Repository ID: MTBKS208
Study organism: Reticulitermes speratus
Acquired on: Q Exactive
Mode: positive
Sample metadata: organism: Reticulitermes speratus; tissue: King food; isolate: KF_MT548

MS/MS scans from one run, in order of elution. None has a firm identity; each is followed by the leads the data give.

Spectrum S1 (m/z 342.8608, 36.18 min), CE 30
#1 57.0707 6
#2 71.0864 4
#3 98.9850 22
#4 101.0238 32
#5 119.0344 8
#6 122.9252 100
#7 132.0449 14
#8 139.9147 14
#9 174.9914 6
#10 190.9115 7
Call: Formula: undetermined. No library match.

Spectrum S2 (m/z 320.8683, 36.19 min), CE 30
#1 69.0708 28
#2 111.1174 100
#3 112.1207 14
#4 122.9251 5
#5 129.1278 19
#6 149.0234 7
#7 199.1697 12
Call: Formula: undetermined. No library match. The spectrum may be mixed.

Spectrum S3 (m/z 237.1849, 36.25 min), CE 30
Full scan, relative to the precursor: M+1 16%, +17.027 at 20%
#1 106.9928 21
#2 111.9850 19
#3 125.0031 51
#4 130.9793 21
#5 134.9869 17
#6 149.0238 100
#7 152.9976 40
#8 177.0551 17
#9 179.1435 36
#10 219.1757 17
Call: Likely formula C15H24O2 ([M+H]+, ion C15H25O2+). Much of the strong signal is not assigned to this ion.

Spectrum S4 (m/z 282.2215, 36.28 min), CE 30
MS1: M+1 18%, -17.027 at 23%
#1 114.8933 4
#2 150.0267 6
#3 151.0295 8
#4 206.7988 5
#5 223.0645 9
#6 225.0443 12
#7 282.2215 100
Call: Likely siloxane background ion.

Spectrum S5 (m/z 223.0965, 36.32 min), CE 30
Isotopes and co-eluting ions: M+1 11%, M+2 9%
#1 87.0449 22 "C4H7O2+"
#2 89.0606 24 "C4H9O2+"
#3 97.0082 9
#4 101.0967 10
#5 107.0710 9 "C4H11O3+"
#6 149.0236 100 "C8H5O3+ loss of C4H10O"
#7 150.0270 8
#8 151.0970 9
#9 159.9697 8
#10 177.0550 23 "C10H9O3+ loss of C2H6O"
Call: [M+H]+ of C12H14O4, probably Diethyl phthalate, CCOC(=O)c1ccccc1C(=O)OCC.
Chance of each structure for C12H14O4 [M+H]+: Diethyl phthalate, CCOC(=O)c1ccccc1C(=O)OCC: 0.85; other: 0.15

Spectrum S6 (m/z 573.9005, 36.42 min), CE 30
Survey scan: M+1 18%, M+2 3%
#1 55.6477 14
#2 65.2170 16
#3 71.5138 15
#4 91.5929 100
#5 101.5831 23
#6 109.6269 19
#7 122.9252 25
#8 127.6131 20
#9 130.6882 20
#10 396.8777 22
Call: Likely inorganic or metal-containing ion. A better scan would help confirm this.

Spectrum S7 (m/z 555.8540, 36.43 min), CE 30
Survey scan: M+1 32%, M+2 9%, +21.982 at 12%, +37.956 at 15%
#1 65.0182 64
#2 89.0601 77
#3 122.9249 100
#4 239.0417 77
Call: Likely inorganic or metal-containing ion. A better scan would help confirm this.

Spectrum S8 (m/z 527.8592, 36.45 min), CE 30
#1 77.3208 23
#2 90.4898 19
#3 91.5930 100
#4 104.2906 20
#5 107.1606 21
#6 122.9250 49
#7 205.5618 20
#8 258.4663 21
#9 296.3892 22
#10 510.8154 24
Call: Likely inorganic or metal-containing ion. A better scan would help confirm this.

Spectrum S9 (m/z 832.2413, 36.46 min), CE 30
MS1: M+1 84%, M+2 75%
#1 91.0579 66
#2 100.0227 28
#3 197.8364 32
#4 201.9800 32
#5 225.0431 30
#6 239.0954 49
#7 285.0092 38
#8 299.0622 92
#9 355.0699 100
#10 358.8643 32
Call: Likely siloxane background ion. A better scan would help confirm this.

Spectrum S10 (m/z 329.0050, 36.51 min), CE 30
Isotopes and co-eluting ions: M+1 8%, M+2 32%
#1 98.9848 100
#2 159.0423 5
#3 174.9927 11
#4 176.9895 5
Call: Formula candidates: C6H11N4O8P2+ (score 0.12, explains 50%). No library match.

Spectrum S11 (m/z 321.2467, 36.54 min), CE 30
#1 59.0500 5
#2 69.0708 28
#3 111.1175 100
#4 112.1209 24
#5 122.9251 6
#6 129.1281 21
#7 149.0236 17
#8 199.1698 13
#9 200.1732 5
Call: Likely formula C16H30O5 ([M+NH4]+, ion C16H34NO5+). The selected precursor is its M+1 isotope peak. The spectrum may be mixed.

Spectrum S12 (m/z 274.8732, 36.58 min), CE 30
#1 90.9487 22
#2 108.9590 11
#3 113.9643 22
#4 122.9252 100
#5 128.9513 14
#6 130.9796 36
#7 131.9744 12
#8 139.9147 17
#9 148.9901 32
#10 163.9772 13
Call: Likely inorganic or metal-containing ion. The spectrum may be mixed.

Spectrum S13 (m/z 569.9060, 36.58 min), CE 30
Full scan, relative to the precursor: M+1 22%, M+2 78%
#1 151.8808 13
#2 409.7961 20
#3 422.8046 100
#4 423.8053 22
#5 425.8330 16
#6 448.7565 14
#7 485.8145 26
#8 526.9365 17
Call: Likely inorganic or metal-containing ion.

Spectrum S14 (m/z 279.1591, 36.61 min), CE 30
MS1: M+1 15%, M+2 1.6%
#1 57.0708 7 "C4H9+"
#2 149.0237 100 "C8H5O3+"
#3 150.0270 8
#4 209.0813 5 "C11H13O4+ loss of C5H10"
Call: [M+H]+ of C16H22O4; a weak lead is Dibutyl phthalate, CCCCOC(=O)c1ccccc1C(=O)OCCCC or something close to it.
Chance of each structure for C16H22O4 [M+H]+: Dibutyl phthalate, CCCCOC(=O)c1ccccc1C(=O)OCCCC: 0.55; Diisobutyl phthalate, CC(C)COC(=O)c1ccccc1C(=O)OCC(C)C: 0.11; other: 0.34

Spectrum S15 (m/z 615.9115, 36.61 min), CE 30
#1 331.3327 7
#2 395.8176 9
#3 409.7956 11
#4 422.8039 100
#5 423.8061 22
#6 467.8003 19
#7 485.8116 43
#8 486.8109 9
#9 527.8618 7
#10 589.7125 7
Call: Likely inorganic or metal-containing ion.

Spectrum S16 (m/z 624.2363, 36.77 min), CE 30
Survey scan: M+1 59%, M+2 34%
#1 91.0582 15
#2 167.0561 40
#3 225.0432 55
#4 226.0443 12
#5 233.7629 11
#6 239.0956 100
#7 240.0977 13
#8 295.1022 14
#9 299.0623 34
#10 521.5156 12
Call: Likely siloxane background ion.

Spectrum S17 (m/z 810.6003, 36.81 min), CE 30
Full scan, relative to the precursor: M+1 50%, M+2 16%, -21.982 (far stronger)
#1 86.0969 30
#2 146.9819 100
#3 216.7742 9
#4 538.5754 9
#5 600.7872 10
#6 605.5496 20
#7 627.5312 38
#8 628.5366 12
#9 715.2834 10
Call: Tentative composition C46H85NO8P+.

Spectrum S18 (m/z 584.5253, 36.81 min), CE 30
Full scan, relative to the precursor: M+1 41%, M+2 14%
#1 57.0707 15 "C4H9+"
#2 69.0707 18 "C5H9+"
#3 87.9802 16
#4 285.2430 100 "C17H33O3+"
#5 286.2455 19
#6 322.7137 18
#7 339.2880 75
#8 341.3513 17
#9 549.4879 31 "C35H65O4+ loss of H2O + NH3"
Call: Likely formula C35H66O5 ([M+NH4]+, ion C35H70NO5+). A better scan would help confirm this.

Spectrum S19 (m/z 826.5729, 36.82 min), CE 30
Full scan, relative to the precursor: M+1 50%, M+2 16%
#1 66.9715 12
#2 70.0304 13
#3 86.0971 54 "C5H12N+"
#4 162.9561 100 "C2H5KO4P+"
#5 220.7427 16
#6 415.9494 17
#7 474.0682 14
#8 483.2132 17
Call: Probably PC 36:1, C44H86NO8P, as [M+K]+. This ion alone may not settle the call.

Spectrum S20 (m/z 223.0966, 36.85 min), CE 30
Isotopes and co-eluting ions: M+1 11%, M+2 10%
#1 87.0449 21 "C4H7O2+"
#2 89.0606 22 "C4H9O2+"
#3 97.0082 8
#4 101.0965 7
#5 107.0710 8 "C4H11O3+"
#6 133.0862 6
#7 149.0236 100 "C8H5O3+ loss of C4H10O"
#8 150.0270 8
#9 151.0967 7
#10 177.0548 23 "C10H9O3+ loss of C2H6O"
Call: [M+H]+ of C12H14O4, probably Diethyl phthalate, CCOC(=O)c1ccccc1C(=O)OCC.
Chance of each structure for C12H14O4 [M+H]+: Diethyl phthalate, CCOC(=O)c1ccccc1C(=O)OCC: 0.85; other: 0.15

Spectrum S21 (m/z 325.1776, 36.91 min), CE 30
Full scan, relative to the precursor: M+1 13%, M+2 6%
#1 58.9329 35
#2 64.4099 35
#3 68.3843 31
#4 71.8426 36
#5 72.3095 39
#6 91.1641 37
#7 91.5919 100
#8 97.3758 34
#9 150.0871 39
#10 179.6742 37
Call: Ion formula C16H30KO4+; adduct and structure open. This ion alone may not settle the call. Much of the strong signal is not assigned to this ion.

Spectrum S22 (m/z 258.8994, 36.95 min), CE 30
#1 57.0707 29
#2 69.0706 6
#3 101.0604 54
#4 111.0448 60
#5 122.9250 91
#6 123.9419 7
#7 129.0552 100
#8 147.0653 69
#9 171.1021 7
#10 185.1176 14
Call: Formula: undetermined. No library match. The spectrum may be mixed.

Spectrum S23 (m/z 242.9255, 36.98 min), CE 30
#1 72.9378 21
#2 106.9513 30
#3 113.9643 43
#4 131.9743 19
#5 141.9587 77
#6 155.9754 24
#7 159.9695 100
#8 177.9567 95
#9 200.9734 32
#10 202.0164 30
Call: Likely inorganic or metal-containing ion.

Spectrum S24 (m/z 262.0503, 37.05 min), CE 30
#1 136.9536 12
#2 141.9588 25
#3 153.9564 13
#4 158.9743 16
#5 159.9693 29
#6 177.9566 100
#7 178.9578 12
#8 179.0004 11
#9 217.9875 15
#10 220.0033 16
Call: Probably not a sample metabolite as such: iron adduct ion, FeC9H18O5+.

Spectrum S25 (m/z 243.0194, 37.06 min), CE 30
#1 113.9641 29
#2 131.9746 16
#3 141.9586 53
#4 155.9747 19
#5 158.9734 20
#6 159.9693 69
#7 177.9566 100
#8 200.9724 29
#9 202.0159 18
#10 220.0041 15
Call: Likely inorganic or metal-containing ion.

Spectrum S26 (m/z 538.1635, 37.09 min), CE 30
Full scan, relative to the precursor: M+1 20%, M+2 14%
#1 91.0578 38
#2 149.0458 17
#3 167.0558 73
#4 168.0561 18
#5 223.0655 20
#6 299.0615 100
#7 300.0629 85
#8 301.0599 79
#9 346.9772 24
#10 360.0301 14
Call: Formula: undetermined. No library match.

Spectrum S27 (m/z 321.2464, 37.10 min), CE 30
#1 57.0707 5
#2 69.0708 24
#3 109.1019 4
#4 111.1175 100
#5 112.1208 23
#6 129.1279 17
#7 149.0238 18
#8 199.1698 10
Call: Tentative composition C16H34NO5+. The selected precursor is its M+1 isotope peak. The spectrum may be mixed.

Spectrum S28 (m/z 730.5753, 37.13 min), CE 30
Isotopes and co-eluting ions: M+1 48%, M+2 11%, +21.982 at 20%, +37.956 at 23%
#1 57.0343 37 "C3H5O+"
#2 57.0708 81 "C4H9+"
#3 71.0863 100 "C5H11+"
#4 72.0895 15
#5 81.8814 10
#6 85.1021 58 "C6H13+"
#7 86.1052 13
#8 197.8598 12
#9 344.2324 10
#10 590.5601 26
Call: Tentative composition C41H81NO7P+.

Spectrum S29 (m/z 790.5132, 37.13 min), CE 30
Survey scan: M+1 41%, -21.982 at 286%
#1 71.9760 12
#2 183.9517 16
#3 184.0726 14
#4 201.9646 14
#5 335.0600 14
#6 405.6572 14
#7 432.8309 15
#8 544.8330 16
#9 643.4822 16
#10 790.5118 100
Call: Tentative composition C41H79KNNaO7P+. This ion alone may not settle the call.

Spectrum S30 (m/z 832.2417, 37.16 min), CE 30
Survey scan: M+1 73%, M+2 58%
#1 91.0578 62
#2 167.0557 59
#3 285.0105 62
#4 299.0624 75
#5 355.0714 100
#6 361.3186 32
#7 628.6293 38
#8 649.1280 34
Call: Likely siloxane background ion.
